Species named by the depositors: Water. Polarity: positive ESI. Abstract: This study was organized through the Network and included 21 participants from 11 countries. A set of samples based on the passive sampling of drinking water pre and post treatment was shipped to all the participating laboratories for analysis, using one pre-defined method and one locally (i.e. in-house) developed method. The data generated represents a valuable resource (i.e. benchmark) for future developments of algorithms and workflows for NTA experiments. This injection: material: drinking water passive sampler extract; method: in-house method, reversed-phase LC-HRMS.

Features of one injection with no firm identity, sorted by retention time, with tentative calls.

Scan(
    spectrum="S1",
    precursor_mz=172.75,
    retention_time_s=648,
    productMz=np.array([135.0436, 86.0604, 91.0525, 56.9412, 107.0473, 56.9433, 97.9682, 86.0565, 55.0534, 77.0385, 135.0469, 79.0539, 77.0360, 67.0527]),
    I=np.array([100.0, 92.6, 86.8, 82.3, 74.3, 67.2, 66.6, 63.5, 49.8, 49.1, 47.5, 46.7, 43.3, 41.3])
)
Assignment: No confident match or formula.

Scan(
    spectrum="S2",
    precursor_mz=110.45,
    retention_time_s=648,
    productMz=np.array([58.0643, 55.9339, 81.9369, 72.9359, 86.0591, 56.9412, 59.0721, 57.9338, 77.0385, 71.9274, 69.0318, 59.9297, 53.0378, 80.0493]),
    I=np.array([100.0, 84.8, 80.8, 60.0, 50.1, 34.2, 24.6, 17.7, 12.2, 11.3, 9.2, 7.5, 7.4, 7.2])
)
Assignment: Unknown.

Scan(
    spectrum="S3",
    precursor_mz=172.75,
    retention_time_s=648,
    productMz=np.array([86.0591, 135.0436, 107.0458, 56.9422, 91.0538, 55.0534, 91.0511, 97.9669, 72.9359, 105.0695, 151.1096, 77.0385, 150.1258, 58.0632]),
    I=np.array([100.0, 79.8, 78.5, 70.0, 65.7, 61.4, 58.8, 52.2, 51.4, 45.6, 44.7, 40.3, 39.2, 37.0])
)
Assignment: Unknown.

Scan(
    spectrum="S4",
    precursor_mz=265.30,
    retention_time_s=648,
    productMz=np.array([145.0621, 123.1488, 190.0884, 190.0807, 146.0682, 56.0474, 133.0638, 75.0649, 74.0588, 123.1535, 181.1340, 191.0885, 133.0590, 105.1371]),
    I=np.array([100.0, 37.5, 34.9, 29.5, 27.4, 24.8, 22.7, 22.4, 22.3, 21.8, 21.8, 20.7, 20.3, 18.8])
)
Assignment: Not annotated.

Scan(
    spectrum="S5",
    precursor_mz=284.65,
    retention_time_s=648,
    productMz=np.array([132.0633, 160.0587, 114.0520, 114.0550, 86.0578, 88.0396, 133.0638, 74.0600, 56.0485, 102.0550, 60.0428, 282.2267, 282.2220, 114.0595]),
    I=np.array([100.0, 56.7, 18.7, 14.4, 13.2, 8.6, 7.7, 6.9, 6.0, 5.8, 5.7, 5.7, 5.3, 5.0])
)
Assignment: Fragments with one fitting formula: 74.0600 C3H8NO+.

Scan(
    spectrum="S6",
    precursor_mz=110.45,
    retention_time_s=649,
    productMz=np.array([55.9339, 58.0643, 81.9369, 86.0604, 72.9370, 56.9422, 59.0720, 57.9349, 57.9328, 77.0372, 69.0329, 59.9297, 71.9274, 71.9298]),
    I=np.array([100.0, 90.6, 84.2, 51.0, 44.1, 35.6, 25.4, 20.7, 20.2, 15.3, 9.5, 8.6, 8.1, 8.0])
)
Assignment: No confident match or formula.

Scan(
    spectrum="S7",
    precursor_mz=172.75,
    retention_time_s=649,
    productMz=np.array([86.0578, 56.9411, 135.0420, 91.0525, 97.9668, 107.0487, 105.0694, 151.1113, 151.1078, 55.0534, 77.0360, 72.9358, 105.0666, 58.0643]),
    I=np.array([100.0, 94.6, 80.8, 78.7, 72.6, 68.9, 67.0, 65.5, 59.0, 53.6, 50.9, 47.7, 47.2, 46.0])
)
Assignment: No annotation.

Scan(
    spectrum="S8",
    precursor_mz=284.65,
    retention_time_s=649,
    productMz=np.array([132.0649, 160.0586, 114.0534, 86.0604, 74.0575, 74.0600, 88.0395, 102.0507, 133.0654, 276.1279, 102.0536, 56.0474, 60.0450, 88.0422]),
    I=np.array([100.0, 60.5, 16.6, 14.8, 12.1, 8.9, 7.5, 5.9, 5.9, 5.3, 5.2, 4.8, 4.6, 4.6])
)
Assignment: Fragments with one fitting formula: 74.0600 C3H8NO+.

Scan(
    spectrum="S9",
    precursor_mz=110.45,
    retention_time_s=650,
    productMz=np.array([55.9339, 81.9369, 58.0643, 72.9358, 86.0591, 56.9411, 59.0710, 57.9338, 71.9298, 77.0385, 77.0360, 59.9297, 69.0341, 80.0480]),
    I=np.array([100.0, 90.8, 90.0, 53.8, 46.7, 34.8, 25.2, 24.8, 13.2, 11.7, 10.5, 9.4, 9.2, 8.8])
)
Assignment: No annotation.

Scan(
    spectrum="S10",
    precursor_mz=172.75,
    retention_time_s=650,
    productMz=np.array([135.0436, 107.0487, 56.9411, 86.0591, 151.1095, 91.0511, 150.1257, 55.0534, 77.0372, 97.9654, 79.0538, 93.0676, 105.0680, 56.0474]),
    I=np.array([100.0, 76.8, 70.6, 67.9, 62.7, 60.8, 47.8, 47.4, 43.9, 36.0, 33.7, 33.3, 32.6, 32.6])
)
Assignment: Unknown.

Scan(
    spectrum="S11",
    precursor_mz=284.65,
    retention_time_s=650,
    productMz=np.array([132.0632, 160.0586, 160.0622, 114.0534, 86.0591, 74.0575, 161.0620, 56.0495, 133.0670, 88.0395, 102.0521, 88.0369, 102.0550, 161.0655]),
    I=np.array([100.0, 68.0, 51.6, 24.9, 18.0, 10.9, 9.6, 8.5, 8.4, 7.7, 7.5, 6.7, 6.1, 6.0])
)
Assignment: Fragments with one fitting formula: 56.0495 C3H6N+.

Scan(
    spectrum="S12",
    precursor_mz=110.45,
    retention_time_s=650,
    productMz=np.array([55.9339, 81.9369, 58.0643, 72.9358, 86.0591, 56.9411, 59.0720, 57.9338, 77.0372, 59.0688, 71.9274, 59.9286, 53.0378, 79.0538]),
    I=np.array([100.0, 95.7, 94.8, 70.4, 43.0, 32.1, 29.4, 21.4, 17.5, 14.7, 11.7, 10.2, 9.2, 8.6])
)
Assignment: No annotation.

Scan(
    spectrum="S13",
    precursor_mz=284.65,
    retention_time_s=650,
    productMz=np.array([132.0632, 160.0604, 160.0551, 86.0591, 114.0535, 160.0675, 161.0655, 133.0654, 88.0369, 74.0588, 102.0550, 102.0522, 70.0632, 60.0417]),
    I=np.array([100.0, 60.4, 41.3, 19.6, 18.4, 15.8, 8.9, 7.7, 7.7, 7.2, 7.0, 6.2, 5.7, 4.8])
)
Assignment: Unassigned.

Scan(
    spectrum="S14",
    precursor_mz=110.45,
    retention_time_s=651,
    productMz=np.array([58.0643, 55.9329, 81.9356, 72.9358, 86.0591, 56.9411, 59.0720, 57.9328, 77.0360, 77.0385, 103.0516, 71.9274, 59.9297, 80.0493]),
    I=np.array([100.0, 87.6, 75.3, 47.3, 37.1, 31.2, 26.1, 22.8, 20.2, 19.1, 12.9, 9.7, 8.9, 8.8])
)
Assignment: No annotation.

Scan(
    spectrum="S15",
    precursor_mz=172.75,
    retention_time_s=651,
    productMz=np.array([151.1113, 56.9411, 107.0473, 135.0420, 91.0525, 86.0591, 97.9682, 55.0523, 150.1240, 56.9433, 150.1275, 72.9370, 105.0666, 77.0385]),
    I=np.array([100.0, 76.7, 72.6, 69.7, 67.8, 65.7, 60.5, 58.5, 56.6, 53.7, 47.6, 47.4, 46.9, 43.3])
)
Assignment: Unassigned.

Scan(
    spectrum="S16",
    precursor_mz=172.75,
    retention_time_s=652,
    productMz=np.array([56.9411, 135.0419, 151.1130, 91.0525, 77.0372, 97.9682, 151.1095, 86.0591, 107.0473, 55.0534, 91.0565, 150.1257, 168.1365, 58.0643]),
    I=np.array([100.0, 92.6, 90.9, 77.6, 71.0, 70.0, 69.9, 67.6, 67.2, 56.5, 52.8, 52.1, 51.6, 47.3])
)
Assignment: No annotation.

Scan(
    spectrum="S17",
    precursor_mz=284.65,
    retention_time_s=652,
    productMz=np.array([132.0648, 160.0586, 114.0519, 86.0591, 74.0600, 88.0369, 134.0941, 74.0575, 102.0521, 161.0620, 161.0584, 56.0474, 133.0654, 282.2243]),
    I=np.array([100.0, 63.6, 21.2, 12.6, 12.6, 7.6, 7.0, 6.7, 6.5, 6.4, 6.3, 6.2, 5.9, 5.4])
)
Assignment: Fragments with one fitting formula: 74.0600 C3H8NO+.

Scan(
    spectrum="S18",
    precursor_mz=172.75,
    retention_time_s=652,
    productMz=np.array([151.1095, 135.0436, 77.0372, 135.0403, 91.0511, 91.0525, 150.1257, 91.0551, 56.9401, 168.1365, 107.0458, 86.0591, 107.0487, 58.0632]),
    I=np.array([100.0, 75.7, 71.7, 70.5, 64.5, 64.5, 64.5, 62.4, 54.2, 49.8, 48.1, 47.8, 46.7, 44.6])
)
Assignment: No annotation.

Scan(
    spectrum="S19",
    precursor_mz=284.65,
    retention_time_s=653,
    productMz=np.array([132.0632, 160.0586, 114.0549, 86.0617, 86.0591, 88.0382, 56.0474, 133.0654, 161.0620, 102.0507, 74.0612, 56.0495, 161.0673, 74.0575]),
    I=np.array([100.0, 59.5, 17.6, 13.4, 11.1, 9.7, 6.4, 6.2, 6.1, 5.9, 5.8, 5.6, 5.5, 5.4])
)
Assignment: Fragments with one fitting formula: 56.0495 C3H6N+.

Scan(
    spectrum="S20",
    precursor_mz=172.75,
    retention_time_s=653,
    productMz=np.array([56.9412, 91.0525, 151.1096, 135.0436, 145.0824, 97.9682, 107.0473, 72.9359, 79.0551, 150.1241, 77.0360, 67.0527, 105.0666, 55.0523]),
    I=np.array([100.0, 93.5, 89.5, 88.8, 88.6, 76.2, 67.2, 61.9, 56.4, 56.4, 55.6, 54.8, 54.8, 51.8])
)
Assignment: Unknown.

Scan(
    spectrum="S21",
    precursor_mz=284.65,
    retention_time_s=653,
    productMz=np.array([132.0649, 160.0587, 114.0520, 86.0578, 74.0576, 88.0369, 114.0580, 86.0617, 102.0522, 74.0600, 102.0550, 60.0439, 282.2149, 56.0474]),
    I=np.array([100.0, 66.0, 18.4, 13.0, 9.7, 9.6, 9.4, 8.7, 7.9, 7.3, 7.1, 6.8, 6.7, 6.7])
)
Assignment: Fragments with one fitting formula: 74.0600 C3H8NO+.

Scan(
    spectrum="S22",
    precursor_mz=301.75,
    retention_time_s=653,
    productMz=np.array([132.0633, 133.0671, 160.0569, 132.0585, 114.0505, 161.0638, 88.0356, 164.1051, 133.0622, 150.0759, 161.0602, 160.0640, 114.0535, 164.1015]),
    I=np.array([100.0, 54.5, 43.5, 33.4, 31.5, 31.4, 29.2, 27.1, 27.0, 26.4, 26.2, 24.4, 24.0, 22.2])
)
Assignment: No confident match or formula.

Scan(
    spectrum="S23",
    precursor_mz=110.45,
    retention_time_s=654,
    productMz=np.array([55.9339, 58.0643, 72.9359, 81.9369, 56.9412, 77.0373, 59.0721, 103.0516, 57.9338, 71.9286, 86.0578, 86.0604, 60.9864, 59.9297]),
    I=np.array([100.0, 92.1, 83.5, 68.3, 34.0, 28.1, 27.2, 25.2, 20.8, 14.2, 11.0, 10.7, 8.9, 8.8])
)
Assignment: No annotation.

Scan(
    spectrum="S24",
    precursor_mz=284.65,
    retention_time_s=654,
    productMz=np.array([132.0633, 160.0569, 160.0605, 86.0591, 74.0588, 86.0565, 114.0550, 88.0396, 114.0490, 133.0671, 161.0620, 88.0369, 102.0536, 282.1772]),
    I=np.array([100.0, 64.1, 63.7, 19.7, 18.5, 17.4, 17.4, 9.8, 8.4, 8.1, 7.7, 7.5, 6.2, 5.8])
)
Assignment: Not annotated.

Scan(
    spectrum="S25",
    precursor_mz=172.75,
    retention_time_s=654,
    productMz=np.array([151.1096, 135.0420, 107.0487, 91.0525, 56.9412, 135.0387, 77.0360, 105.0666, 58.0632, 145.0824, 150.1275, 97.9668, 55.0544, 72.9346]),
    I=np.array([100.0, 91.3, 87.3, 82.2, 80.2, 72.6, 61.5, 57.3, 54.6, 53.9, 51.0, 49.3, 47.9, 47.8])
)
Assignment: Not annotated.

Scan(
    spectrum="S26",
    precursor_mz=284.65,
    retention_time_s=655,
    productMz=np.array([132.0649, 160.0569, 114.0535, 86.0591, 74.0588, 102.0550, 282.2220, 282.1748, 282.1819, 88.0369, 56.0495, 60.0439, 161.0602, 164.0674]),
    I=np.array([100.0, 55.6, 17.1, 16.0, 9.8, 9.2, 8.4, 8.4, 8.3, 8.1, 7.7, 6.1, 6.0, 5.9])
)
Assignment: Fragments with one fitting formula: 56.0495 C3H6N+.

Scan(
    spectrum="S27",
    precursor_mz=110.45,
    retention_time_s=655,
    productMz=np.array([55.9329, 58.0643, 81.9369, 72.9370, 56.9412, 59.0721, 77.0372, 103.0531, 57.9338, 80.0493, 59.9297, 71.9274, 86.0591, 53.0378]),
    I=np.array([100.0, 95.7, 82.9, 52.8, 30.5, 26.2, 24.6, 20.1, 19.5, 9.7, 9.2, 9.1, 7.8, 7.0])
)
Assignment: Not annotated.

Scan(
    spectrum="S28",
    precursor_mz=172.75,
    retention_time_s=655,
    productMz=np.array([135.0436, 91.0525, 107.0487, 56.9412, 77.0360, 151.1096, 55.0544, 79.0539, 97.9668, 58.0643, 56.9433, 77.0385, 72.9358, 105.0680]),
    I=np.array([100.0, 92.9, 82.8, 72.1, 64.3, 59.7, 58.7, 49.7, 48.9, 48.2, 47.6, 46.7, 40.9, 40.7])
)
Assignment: Unknown.

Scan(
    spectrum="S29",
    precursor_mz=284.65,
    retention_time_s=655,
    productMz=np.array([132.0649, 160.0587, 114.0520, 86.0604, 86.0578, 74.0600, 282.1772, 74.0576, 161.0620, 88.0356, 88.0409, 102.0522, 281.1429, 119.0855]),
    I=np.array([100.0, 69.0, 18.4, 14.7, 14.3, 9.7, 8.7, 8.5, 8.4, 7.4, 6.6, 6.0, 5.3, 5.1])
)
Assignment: Fragments with one fitting formula: 74.0600 C3H8NO+.
